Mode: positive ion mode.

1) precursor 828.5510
strong (>30%): 828.5505 [precursor] 808.6697 645.4871 264.2702 252.2718 [C17H34N+]
medium (5-30%): 825.6539 825.5554 824.6462 824.5397 810.6727 809.6693 770.4736 [C42H70NNaO8P+] 769.4789 [C43H71NaO8P+] 765.5937 647.6106 [C44H80NaO+] 646.6165 646.4921 630.6245 629.6016 628.5981 623.5066 616.6183 282.2828 [C18H36NO+] 265.2741 253.2785 146.9834 [C2H5NaO4P+]
weak (<5%): 826.6608 826.4858 748.5744 664.6255 627.5384 247.2430 184.0815 87.0275 86.0963 [C5H12N+]
ID: Ion formula probably C46H80NNaO8P+. Class: Glycerophospholipids. Observed at 13.2 min.

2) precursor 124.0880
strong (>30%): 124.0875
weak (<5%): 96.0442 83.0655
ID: Ion formula probably C6H10N3+. A better scan would help confirm this. Observed at 13.2 min.

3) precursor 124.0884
strong (>30%): 124.0879 [precursor]
weak (<5%): 116.9658 83.0625 [C4H7N2+]
ID: Ion formula probably C6H10N3+. A better scan would help confirm this. Observed at 13.3 min.

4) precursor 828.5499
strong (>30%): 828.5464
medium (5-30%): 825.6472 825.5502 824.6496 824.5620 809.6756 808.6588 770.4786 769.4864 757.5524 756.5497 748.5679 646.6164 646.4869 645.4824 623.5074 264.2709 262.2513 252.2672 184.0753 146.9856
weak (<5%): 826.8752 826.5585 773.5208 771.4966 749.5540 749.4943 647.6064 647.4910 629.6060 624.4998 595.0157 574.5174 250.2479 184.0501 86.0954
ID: Mass differences fit C3H9N to 769.4864. Fragments with one fitting formula: 86.0954 C5H12N+. Observed at 13.3 min.

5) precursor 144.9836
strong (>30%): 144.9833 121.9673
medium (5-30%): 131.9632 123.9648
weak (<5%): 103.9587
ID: Reads as inorganic or metal-containing ion. Observed at 13.5 min.

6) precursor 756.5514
strong (>30%): 756.5523 [precursor] 184.0755
medium (5-30%): 697.4833 [C39H70O8P+] 573.4843 551.5037 146.9841 [C4H4O4P+] 86.0973 [C5H12N+]
weak (<5%): 698.4776 185.0785
ID: Tentatively the lipid PC 34:3 (C42H78NO8P, [M+H]+). A better scan would help confirm this. Observed at 13.5 min.

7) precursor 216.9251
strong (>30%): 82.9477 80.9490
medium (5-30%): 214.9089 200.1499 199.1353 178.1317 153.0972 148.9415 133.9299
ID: Likely salt cluster ion: C2O2ClF3Na3+. A better scan would help confirm this. Observed at 13.5 min.

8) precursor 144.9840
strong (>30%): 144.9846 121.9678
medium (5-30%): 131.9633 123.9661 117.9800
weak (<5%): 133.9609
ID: Reads as inorganic or metal-containing ion. Observed at 13.5 min.

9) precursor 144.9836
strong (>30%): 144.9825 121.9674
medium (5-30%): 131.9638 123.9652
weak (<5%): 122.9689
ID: Reads as inorganic or metal-containing ion. Observed at 13.5 min.

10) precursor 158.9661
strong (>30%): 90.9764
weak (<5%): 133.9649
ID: Likely salt cluster ion: C2H2O4Na3+. A better scan would help confirm this. Observed at 13.5 min.

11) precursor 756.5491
strong (>30%): 184.0753
medium (5-30%): 756.5529 [precursor] 697.4798 [C39H70O8P+] 573.4865 146.9837 [C4H4O4P+]
weak (<5%): 698.4844 551.5061 [C35H67O4+] 185.0824 [C9H13O4+] 125.0009 86.0961 [C5H12N+]
ID: Tentatively the lipid PC 34:3 (C42H78NO8P, [M+H]+). A better scan would help confirm this. Observed at 13.5 min.

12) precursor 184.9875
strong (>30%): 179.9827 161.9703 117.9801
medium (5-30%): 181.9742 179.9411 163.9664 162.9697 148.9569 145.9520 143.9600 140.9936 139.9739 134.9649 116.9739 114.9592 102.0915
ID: Reads as inorganic or metal-containing ion. Observed at 13.5 min.

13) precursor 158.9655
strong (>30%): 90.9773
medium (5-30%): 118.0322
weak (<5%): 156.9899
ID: Likely salt cluster ion: C2H2O4Na3+. A better scan would help confirm this. Observed at 13.6 min.

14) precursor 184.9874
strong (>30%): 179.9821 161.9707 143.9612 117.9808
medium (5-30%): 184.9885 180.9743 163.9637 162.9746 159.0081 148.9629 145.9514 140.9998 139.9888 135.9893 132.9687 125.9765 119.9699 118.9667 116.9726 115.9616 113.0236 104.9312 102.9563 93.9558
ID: Reads as inorganic or metal-containing ion. Observed at 13.6 min.

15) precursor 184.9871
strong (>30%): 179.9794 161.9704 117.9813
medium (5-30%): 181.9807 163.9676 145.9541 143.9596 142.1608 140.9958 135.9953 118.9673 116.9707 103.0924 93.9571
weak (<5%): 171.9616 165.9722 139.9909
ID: Reads as inorganic or metal-containing ion. Observed at 13.6 min.

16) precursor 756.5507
strong (>30%): 756.5466 184.0751 [C5H15NO4P+]
medium (5-30%): 697.4749 573.4792 551.5006 146.9836
weak (<5%): 755.0242 754.5012 754.0205 734.4839 733.9947 698.4711 185.0765 125.0017 [C2H6O4P+]
ID: Ion C42H79NO8P+, likely [M+H]+ of C42H78NO8P; structure open. Class: Glycerophospholipids. A better scan would help confirm this. Observed at 13.6 min.

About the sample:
Source: Mus musculus
Acquired on: maXis
Run details: treatment: poly I:C, Streptococcus; material: brain
Data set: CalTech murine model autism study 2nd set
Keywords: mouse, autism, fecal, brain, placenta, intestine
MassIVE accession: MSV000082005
